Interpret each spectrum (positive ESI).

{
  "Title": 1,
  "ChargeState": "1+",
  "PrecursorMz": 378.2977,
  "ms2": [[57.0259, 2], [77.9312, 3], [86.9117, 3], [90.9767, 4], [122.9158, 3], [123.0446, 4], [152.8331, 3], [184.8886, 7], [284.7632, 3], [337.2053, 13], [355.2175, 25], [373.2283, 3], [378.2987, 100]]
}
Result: The ion is C21H41NNaO3+. This ion alone may not settle the call. tR 7.1 min.

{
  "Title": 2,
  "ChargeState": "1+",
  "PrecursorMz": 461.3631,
  "ms2": [[55.0549, 4, "C4H7+"], [69.0703, 6, "C5H9+"], [81.0701, 23, "C6H9+"], [95.0854, 13, "C7H11+"], [109.1012, 12, "C8H13+"], [123.1168, 8, "C9H15+"], [133.1010, 6, "C10H13+"], [140.0677, 7], [165.0913, 100, "C10H13O2+"], [191.1068, 7, "C12H15O2+"], [205.1222, 9, "C13H17O2+"], [246.9783, 6], [321.2399, 37], [371.1643, 7], [447.3464, 8, "C28H47O4+"], [458.8529, 6]]
}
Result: [M+H]+ of C29H48O4; a weak lead is 13'-carboxy-alpha-tocopherol, Cc1c(C)c2c(c(C)c1O)CCC(C)(CCCC(C)CCCC(C)CCCC(C)C(=O)O)O2 or something close to it. Class: Prenol lipids. Confidence 0.50. tR 7.2 min.
Candidates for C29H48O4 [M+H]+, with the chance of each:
- 13'-carboxy-alpha-tocopherol, Cc1c(C)c2c(c(C)c1O)CCC(C)(CCCC(C)CCCC(C)CCCC(C)C(=O)O)O2 (50%)
- not listed (50%)

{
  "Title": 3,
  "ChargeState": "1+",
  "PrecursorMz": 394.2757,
  "ms2": [[57.0705, 4, "C4H9+"], [70.0654, 5, "C4H8N+"], [71.0859, 5, "C5H11+"], [89.0599, 4], [113.0002, 4], [133.0866, 3], [195.1229, 5], [234.0797, 3], [355.8191, 3], [371.1889, 13], [377.3322, 3], [394.2753, 100, "C21H41NNaO2S+ (precursor)"]]
}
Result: Ion formula probably C21H41NNaO2S+. This ion alone may not settle the call. Confidence 0.70. tR 7.2 min.

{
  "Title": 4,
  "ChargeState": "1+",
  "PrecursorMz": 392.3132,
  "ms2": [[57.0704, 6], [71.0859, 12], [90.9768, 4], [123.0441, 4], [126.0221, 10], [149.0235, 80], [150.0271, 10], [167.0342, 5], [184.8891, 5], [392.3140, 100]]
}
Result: The ion is C22H43NNaO3+. This ion alone may not settle the call. tR 7.3 min.

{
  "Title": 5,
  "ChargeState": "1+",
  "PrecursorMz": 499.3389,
  "ms2": [[57.0341, 5, "C3H5O+"], [57.0706, 4, "C4H9+"], [71.0859, 7, "C5H11+"], [75.0443, 32, "C3H7O2+"], [85.1015, 9, "C6H13+"], [90.9767, 41], [98.9842, 100, "H4O4P+"], [107.0850, 5, "C8H11+"], [155.0107, 21, "C3H8O5P+"], [158.9643, 26], [173.0214, 46, "C3H10O6P+"], [226.9520, 31], [441.6991, 5], [484.3085, 6], [499.3440, 20, "C24H52O8P+ (precursor)"]]
}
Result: Tentatively the lipid LPG O-18:0 (C24H51O8P, [M+H]+). Confidence 0.54. tR 7.5 min.

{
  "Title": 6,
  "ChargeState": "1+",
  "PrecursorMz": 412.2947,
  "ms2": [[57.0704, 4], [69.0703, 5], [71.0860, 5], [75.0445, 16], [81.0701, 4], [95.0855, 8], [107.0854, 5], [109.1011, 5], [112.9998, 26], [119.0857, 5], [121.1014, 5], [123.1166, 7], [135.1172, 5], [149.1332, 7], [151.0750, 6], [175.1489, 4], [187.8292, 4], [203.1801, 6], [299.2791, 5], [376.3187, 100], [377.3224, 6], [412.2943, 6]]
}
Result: Mass differences fit HCl to 376.3187. Small ions: 149.1332 C11H17+, 123.1166 C9H15+, 121.1014 C9H13+, 107.0854 C8H11+, 95.0855 C7H11+, 75.0445 C3H7O2+. tR 7.7 min.

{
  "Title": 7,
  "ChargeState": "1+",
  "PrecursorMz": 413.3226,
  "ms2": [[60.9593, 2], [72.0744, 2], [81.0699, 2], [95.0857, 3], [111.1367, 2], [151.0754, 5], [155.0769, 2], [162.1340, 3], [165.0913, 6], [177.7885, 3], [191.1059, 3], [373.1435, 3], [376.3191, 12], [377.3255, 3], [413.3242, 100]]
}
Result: Small ions: 95.0857 C7H11+, 81.0699 C6H9+. tR 7.7 min.

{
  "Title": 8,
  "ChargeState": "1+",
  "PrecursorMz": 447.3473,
  "ms2": [[57.0705, 3, "C4H9+"], [90.9766, 9], [100.9651, 4], [149.0966, 4, "C10H13O+"], [181.0500, 4, "C9H9O4+"], [195.0658, 9, "C10H11O4+"], [209.0815, 7, "C11H13O4+"], [223.0961, 9, "C12H15O4+"], [237.1129, 9, "C13H17O4+"], [251.1289, 5, "C14H19O4+"], [299.2337, 5], [447.3478, 100, "C28H47O4+ (precursor)"]]
}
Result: Ion formula probably C28H47O4+. This scan alone may not settle the call. Confidence 0.73. tR 7.7 min.
